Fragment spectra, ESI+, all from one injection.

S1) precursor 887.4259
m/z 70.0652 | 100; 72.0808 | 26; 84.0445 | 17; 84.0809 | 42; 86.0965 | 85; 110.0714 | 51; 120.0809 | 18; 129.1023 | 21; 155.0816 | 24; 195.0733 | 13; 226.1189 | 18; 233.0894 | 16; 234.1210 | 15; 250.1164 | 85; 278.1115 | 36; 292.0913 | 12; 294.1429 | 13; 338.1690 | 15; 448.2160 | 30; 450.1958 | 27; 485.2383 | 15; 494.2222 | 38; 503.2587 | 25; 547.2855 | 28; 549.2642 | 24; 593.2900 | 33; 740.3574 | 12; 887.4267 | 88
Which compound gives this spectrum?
Small ions: 110.0714 C5H8N3+, 86.0965 C5H12N+, 84.0809 C5H10N+, 72.0808 C4H10N+, 70.0652 C4H8N+. RT 158 s.

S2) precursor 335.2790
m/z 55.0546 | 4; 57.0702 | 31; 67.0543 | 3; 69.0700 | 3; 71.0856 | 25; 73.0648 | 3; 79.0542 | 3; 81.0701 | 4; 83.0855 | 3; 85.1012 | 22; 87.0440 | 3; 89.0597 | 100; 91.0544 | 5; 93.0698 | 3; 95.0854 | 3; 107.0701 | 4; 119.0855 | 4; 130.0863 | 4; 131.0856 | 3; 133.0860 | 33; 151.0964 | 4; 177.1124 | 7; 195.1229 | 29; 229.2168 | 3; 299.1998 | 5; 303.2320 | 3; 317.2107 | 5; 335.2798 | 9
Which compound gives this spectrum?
Main product ions: 195.1229 C8H19O5+, 85.1012 C6H13+, 71.0856 C5H11+, 57.0702 C4H9+. [M+H]+ of C18H38O5; a weak lead is 2-[2-[2-(2-decoxyethoxy)ethoxy]ethoxy]ethanol, CCCCCCCCCCOCCOCCOCCOCCO or something close to it. RT 182 s.
Candidates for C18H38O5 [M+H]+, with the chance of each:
  2-[2-[2-(2-decoxyethoxy)ethoxy]ethoxy]ethanol, CCCCCCCCCCOCCOCCOCCOCCO 0.68
  something else 0.32

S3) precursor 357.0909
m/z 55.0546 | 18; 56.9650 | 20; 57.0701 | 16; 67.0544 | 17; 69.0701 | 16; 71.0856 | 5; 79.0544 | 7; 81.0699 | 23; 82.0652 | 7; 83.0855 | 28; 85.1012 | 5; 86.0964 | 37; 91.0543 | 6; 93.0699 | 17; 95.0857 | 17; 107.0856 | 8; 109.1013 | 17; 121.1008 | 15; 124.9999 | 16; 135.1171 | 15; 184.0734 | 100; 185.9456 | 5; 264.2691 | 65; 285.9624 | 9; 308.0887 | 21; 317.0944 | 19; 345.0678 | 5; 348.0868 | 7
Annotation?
Small ions: 109.1013 C8H13+, 86.0964 C5H12N+, 83.0855 C6H11+, 81.0699 C6H9+, 55.0546 C4H7+. RT 356 s.

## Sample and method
Species: Mus musculus
Instrument: Q Exactive
Sample: time: 12 days post infection; material: large intestine tissue; treatment: uninfected control; health: healthy; method: reverse phase C8, positive ESI, Q Exactive Plus, ddMS2; setting: 5 cm from anus
Study: Mice GIMap Large-Intestine Positive
